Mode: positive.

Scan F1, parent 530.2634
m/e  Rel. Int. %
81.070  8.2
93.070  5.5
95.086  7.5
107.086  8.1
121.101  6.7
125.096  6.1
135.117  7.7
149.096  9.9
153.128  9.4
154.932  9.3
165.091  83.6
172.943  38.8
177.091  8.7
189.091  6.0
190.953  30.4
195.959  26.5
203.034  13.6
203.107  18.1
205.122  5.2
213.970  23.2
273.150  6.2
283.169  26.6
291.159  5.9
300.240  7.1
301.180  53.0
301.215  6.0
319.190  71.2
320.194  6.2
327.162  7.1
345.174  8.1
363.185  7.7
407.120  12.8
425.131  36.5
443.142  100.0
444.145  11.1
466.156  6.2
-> Ion formula probably C25H40NO11+. A better scan would help confirm this. Observed at 3.7 min.

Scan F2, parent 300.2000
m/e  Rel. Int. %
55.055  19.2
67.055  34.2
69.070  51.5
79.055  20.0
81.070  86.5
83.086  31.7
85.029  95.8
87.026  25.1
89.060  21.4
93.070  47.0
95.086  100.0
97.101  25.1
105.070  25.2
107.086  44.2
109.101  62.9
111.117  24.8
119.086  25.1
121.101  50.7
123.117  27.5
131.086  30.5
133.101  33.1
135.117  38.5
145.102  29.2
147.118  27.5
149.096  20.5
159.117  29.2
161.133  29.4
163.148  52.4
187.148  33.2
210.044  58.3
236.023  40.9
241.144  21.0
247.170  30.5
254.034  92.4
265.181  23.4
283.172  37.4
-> Ion formula probably C16H30NO2S+. Confidence 0.81. Observed at 4.2 min.
Peak formulas, by exact mass: 55.055 = C4H7+; 67.055 = C5H7+; 69.070 = C5H9+; 79.055 = C6H7+; 81.070 = C6H9+; 83.086 = C6H11+; 85.029 = C4H5O2+; 87.026 = C4H7S+; 93.070 = C7H9+; 95.086 = C7H11+; 97.101 = C7H13+; 105.070 = C8H9+; 107.086 = C8H11+; 109.101 = C8H13+; 111.117 = C8H15+; 119.086 = C9H11+; 121.101 = C9H13+; 123.117 = C9H15+; 131.086 = C10H11+; 133.101 = C10H13+; 135.117 = C10H15+; 145.102 = C11H13+; 147.118 = C11H15+; 149.096 = C10H13O+; 159.117 = C12H15+; 161.133 = C12H17+; 163.148 = C12H19+; 187.148 = C14H19+; 283.172 = C16H27O2S+

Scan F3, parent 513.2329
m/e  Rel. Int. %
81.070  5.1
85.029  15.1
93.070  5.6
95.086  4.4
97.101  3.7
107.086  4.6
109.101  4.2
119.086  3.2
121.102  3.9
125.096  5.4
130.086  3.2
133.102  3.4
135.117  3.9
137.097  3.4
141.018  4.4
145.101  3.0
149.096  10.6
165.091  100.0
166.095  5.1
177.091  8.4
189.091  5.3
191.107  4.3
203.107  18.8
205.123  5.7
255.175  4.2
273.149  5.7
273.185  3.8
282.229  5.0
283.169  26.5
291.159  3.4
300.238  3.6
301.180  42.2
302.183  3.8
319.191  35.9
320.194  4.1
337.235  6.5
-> Ion C25H37O11+, likely [M+H]+ of C25H36O11; structure open. Confidence 0.80. Observed at 3.7 min.
Peak formulas, by exact mass: 81.070 = C6H9+; 85.029 = C4H5O2+; 93.070 = C7H9+; 95.086 = C7H11+; 107.086 = C8H11+; 109.101 = C8H13+; 125.096 = C8H13O+; 141.018 = C6H5O4+; 149.096 = C10H13O+; 165.091 = C10H13O2+; 177.091 = C11H13O2+; 189.091 = C12H13O2+; 191.107 = C12H15O2+; 203.107 = C13H15O2+; 205.123 = C13H17O2+; 255.175 = C18H23O+; 273.149 = C17H21O3+; 283.169 = C19H23O2+; 301.180 = C19H25O3+; 319.191 = C19H27O4+

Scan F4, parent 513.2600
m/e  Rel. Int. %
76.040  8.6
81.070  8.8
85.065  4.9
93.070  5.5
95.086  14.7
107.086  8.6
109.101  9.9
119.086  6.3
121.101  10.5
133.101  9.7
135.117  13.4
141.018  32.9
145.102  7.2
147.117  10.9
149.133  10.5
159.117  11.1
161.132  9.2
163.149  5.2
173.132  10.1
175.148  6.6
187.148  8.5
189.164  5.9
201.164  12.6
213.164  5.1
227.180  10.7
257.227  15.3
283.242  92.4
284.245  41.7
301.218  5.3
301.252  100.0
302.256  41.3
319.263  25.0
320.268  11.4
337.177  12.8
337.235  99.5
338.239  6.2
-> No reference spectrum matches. Ranked ion formulas (unconfirmed): C28H37N2O7+ (97% of fragment height). By mass alone: 173.132 C13H17+, 163.149 C12H19+, 161.132 C12H17+, 159.117 C12H15+, 149.133 C11H17+, 147.117 C11H15+, 145.102 C11H13+, 135.117 C10H15+, 133.101 C10H13+, 121.101 C9H13+, 119.086 C9H11+, 109.101 C8H13+, 107.086 C8H11+, 95.086 C7H11+, 93.070 C7H9+, 81.070 C6H9+, 76.040 C2H6NO2+. Observed at 4.3 min.

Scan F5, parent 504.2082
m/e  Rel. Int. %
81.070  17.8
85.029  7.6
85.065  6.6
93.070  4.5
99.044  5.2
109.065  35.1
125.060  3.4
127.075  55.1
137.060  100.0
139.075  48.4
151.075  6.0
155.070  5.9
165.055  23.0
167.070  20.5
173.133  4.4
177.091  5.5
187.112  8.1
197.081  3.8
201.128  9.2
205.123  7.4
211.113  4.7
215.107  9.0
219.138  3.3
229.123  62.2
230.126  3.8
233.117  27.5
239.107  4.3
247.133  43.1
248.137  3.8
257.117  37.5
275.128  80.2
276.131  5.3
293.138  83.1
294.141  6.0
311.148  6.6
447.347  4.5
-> Ion C22H34NO12+, likely [M+NH4]+ of C22H30O12; structure open. Confidence 0.71. Observed at 3.0 min.
Peak formulas, by exact mass: 81.070 = C6H9+; 85.029 = C4H5O2+; 85.065 = C5H9O+; 93.070 = C7H9+; 99.044 = C5H7O2+; 109.065 = C7H9O+; 127.075 = C7H11O2+; 137.060 = C8H9O2+; 139.075 = C8H11O2+; 151.075 = C9H11O2+; 155.070 = C8H11O3+; 165.055 = C9H9O3+; 167.070 = C9H11O3+; 173.133 = C13H17+; 177.091 = C11H13O2+; 187.112 = C13H15O+; 201.128 = C14H17O+; 205.123 = C13H17O2+; 211.113 = C15H15O+; 215.107 = C14H15O2+; 229.123 = C15H17O2+; 233.117 = C14H17O3+; 239.107 = C16H15O2+; 247.133 = C15H19O3+; 257.117 = C16H17O3+; 275.128 = C16H19O4+; 293.138 = C16H21O5+; 311.148 = C16H23O6+

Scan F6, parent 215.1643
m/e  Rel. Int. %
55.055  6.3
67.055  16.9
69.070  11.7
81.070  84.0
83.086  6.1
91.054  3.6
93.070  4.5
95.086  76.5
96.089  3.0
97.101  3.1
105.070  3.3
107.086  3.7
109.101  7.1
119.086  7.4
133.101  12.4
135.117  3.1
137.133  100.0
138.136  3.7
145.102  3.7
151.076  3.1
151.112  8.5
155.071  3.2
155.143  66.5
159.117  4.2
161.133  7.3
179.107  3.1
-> Ion C12H23O3+, likely [M+H]+ of C12H22O3; structure open. Confidence 0.95. Observed at 3.8 min.
Peak formulas, by exact mass: 55.055 = C4H7+; 67.055 = C5H7+; 69.070 = C5H9+; 81.070 = C6H9+; 83.086 = C6H11+; 93.070 = C7H9+; 95.086 = C7H11+; 109.101 = C8H13+; 119.086 = C9H11+; 133.101 = C10H13+; 137.133 = C10H17+; 151.112 = C10H15O+; 155.143 = C10H19O+; 161.133 = C12H17+

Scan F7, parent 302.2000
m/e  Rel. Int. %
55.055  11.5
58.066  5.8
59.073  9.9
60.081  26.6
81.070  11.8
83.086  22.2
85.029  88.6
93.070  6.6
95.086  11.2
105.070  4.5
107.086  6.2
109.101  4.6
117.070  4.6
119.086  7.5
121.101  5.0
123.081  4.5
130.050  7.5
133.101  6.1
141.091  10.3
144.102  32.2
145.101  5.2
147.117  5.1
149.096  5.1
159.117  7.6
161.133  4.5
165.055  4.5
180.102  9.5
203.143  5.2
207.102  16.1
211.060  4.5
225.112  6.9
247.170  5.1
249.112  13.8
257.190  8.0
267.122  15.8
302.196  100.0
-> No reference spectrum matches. No formula scored well. By mass alone: 121.101 C9H13+, 109.101 C8H13+, 107.086 C8H11+, 95.086 C7H11+, 93.070 C7H9+, 85.029 C4H5O2+, 83.086 C6H11+, 81.070 C6H9+, 60.081 C3H10N+, 58.066 C3H8N+, 55.055 C4H7+. Often a marker: 85.029 (the acylcarnitine marker); isomers are possible. Observed at 3.1 min.

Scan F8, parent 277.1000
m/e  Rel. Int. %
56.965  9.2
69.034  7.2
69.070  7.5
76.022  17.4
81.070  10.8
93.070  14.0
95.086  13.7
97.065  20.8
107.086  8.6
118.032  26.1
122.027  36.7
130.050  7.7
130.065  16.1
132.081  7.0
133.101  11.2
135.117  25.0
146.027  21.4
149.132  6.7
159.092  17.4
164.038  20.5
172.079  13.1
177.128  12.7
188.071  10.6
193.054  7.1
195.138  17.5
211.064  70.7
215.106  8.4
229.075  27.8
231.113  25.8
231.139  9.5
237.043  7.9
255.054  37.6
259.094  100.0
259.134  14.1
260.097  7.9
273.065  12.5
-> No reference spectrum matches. No formula scored well. By mass alone: 159.092 C10H11N2+, 149.132 C11H17+, 135.117 C10H15+, 133.101 C10H13+, 132.081 C9H10N+, 130.065 C9H8N+, 107.086 C8H11+, 95.086 C7H11+, 93.070 C7H9+, 81.070 C6H9+, 69.070 C5H9+, 69.034 C4H5O+. Often a marker: 159.092 (tryptophan immonium), 130.065 (indole methylene); isomers are possible. Observed at 2.6 min.

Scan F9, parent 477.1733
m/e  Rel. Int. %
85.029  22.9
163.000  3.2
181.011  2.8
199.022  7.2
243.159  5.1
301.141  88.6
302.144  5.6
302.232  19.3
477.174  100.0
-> Ion C22H30NaO10+, likely [M+Na]+ of C22H30O10; structure open. Confidence 0.71. Observed at 3.1 min.
Peak formulas, by exact mass: 85.029 = C4H5O2+; 199.022 = C6H8NaO6+; 243.159 = C13H23O4+; 301.141 = C16H22NaO4+; 477.174 = C22H30NaO10+ (precursor)

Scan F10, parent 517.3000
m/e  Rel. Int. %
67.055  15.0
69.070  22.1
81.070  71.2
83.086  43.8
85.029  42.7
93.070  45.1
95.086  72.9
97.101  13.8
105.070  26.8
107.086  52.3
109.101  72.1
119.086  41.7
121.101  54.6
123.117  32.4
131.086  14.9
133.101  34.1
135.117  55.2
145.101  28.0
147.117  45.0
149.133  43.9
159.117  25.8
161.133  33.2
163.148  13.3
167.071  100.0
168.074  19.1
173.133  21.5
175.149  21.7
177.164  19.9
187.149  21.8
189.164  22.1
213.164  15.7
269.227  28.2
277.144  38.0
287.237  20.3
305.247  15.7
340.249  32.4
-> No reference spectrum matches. Ranked ion formulas (unconfirmed): C26H45O10+ (96% of fragment height). By mass alone: 173.133 C13H17+, 163.148 C12H19+, 161.133 C12H17+, 159.117 C12H15+, 149.133 C11H17+, 147.117 C11H15+, 145.101 C11H13+, 135.117 C10H15+, 133.101 C10H13+, 131.086 C10H11+, 123.117 C9H15+, 121.101 C9H13+, 119.086 C9H11+, 109.101 C8H13+, 107.086 C8H11+, 105.070 C8H9+, 97.101 C7H13+, 95.086 C7H11+, 93.070 C7H9+, 85.029 C4H5O2+, 83.086 C6H11+, 81.070 C6H9+, 69.070 C5H9+, 67.055 C5H7+. Observed at 3.6 min.

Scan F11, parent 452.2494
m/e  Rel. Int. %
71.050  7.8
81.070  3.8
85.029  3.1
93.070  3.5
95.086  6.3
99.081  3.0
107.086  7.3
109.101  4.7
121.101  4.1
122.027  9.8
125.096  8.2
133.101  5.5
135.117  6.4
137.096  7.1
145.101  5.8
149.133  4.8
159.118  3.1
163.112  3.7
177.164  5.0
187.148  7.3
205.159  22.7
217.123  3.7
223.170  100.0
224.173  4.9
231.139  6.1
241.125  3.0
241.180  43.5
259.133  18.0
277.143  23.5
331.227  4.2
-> Ion C20H38NO10+, likely [M+NH4]+ of C20H34O10; structure open. Confidence 0.78. Observed at 2.8 min.
Peak formulas, by exact mass: 71.050 = C4H7O+; 95.086 = C7H11+; 107.086 = C8H11+; 109.101 = C8H13+; 121.101 = C9H13+; 125.096 = C8H13O+; 133.101 = C10H13+; 135.117 = C10H15+; 137.096 = C9H13O+; 145.101 = C11H13+; 149.133 = C11H17+; 177.164 = C13H21+; 187.148 = C14H19+; 205.159 = C14H21O+; 223.170 = C14H23O2+; 231.139 = C15H19O2+; 241.180 = C14H25O3+

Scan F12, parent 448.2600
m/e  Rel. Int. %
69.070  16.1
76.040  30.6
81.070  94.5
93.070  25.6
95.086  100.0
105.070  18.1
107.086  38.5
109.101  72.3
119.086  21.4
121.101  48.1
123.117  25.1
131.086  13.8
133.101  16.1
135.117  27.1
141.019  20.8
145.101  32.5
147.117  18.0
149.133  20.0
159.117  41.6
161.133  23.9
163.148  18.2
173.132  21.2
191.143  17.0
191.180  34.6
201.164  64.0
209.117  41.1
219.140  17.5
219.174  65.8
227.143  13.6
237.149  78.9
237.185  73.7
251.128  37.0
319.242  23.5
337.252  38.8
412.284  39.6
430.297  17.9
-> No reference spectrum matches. Ranked ion formulas (unconfirmed): C27H34N3O3+ (95% of fragment height). Losses from the precursor: HCl to 412.284. By mass alone: 173.132 C13H17+, 163.148 C12H19+, 161.133 C12H17+, 159.117 C12H15+, 149.133 C11H17+, 147.117 C11H15+, 145.101 C11H13+, 135.117 C10H15+, 133.101 C10H13+, 131.086 C10H11+, 123.117 C9H15+, 121.101 C9H13+, 119.086 C9H11+, 109.101 C8H13+, 107.086 C8H11+, 105.070 C8H9+, 95.086 C7H11+, 93.070 C7H9+, 81.070 C6H9+, 76.040 C2H6NO2+, 69.070 C5H9+. Observed at 3.8 min.

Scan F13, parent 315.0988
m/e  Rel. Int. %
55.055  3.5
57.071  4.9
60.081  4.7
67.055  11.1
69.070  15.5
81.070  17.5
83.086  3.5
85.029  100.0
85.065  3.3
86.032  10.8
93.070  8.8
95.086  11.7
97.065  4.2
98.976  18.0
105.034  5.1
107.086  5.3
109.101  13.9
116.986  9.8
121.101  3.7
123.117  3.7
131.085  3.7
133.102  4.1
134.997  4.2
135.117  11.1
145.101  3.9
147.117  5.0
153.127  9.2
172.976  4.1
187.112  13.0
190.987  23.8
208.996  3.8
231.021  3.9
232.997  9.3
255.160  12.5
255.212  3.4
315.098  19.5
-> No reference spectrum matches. No formula scored well. By mass alone: 147.117 C11H15+, 135.117 C10H15+, 109.101 C8H13+, 107.086 C8H11+, 95.086 C7H11+, 93.070 C7H9+, 85.029 C4H5O2+, 81.070 C6H9+, 69.070 C5H9+, 67.055 C5H7+. Often a marker: 85.029 (the acylcarnitine marker); isomers are possible. Observed at 4.4 min.

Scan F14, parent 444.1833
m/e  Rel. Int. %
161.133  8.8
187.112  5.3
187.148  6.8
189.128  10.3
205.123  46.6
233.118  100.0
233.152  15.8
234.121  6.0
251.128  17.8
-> Ion formula probably C18H31NNaO10+. This ion alone may not settle the call. Confidence 0.65. Observed at 3.4 min.
Peak formulas, by exact mass: 161.133 = C12H17+; 187.112 = C13H15O+; 187.148 = C14H19+; 189.128 = C13H17O+; 205.123 = C13H17O2+; 233.118 = C14H17O3+; 233.152 = C13H22NaO2+; 251.128 = C14H19O4+

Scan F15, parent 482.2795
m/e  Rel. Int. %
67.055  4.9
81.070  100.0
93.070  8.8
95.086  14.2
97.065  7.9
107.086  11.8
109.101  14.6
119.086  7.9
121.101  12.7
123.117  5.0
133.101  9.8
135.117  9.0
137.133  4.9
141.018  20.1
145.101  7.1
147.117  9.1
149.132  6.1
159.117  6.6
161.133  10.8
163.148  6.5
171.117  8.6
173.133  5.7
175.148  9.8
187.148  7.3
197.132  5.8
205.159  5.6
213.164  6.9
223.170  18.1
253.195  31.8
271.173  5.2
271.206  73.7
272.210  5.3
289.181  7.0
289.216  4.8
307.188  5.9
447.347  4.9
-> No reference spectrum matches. Ranked ion formulas (unconfirmed): C22H44NO8S+ (100% of fragment height). By mass alone: 173.133 C13H17+, 171.117 C13H15+, 163.148 C12H19+, 161.133 C12H17+, 159.117 C12H15+, 149.132 C11H17+, 147.117 C11H15+, 145.101 C11H13+, 135.117 C10H15+, 133.101 C10H13+, 121.101 C9H13+, 119.086 C9H11+, 109.101 C8H13+, 107.086 C8H11+, 95.086 C7H11+, 93.070 C7H9+, 81.070 C6H9+. Observed at 3.7 min.

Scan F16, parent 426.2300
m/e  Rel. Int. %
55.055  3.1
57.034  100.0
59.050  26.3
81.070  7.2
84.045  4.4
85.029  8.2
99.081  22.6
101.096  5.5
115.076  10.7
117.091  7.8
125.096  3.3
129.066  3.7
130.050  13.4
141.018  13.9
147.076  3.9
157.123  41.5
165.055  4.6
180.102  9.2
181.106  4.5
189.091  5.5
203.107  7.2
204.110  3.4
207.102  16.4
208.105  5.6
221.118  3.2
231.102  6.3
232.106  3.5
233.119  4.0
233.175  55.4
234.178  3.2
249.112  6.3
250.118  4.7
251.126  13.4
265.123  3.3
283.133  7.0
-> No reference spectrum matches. Ranked ion formulas (unconfirmed): C25H32NO5+ (92% of fragment height). By mass alone: 157.123 C9H17O2+, 130.050 C5H8NO3+, 85.029 C4H5O2+, 81.070 C6H9+, 59.050 C3H7O+, 57.034 C3H5O+. Observed at 2.7 min.

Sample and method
Sample origin: Homo sapiens
Instrument: Q Exactive
Extract: methanol
Material: urine
Clinical group: healthy
Method: C18 positive ESI, Q Exactive
Study: Amerindians UrbanizationGradient
MassIVE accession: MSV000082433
